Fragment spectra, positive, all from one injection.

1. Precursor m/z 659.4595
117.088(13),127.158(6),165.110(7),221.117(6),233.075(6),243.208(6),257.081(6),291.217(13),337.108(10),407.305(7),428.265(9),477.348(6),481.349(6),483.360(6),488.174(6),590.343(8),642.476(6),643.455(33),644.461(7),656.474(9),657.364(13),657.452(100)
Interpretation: No confident formula. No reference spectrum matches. Retention 530 s.

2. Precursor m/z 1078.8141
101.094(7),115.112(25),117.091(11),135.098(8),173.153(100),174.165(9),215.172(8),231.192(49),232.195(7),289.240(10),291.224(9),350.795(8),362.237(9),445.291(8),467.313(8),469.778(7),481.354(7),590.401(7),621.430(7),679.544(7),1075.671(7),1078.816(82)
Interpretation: Low-mass fragments fit 173.153 C10H21O2+, 117.091 C6H13O2+, 115.112 C7H15O+. No confident formula. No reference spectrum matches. Retention 569 s.

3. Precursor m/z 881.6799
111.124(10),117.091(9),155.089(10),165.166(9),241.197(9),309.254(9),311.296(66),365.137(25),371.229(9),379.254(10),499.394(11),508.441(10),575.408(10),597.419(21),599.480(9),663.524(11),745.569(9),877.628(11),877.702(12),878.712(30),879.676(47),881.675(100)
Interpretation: Low-mass fragments fit 117.091 C6H13O2+. No confident formula. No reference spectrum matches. Retention 779 s.

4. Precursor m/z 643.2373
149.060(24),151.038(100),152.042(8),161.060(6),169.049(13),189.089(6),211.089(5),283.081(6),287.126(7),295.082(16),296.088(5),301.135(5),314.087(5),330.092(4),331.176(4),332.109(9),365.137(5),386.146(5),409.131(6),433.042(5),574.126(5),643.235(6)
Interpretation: Ion formula probably C33H39O13+. Retention 261 s.
Peaks: 149.060 C9H9O2+ | 151.038 C8H7O3+ | 169.049 C8H9O4+ | 283.081 C13H15O7+ | 287.126 C17H19O4+ | 295.082 C14H15O7+ | 331.176 C16H27O7+ | 365.137 C22H21O5+ | 409.131 C16H25O12+ | 643.235 precursor

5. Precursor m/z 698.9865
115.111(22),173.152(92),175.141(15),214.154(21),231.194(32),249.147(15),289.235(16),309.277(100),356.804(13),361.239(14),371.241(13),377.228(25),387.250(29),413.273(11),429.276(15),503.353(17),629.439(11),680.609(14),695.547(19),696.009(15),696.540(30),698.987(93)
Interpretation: Low-mass fragments fit 115.111 C7H15O+. No confident formula. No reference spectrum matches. Retention 646 s.

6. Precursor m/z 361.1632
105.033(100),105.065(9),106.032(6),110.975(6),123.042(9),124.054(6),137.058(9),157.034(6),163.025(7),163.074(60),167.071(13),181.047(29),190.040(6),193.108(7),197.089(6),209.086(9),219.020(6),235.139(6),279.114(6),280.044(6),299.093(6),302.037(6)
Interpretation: Ion formula C20H25O6+; adduct and structure open. Retention 223 s.

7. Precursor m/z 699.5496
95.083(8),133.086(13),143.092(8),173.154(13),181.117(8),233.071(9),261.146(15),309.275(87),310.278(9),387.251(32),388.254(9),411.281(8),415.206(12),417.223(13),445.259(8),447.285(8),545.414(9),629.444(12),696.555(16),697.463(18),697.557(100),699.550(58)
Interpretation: Low-mass fragments fit 143.092 C5H11N4O+, 133.086 C6H13O3+. No confident formula. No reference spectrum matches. Retention 642 s.

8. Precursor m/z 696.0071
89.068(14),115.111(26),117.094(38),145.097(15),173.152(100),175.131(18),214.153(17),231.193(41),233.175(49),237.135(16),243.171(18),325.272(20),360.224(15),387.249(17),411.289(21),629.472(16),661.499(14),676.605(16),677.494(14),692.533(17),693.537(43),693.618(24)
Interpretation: Low-mass fragments fit 145.097 C6H13N2O2+, 115.111 C7H15O+. No confident formula. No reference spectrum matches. Retention 643 s.

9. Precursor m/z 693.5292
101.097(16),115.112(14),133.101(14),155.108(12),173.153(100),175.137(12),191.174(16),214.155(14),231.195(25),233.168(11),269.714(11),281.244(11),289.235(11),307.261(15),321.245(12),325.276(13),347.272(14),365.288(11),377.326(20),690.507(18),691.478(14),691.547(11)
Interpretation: Low-mass fragments fit 173.153 C10H21O2+, 133.101 C10H13+, 101.097 C6H13O+. No confident formula. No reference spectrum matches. Retention 643 s.

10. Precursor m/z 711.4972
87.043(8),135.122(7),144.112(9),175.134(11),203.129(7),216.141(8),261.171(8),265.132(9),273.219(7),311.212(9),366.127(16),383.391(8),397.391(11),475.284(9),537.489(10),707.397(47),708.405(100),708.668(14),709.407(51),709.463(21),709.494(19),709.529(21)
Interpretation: Low-mass fragments fit 87.043 C4H7O2+. No confident formula. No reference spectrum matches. Retention 574 s.

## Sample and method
Source: Homo sapiens
MS platform: maXis
Study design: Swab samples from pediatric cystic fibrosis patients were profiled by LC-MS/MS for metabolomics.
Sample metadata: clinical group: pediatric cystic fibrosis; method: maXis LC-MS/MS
Dataset: Pediatric CF samples
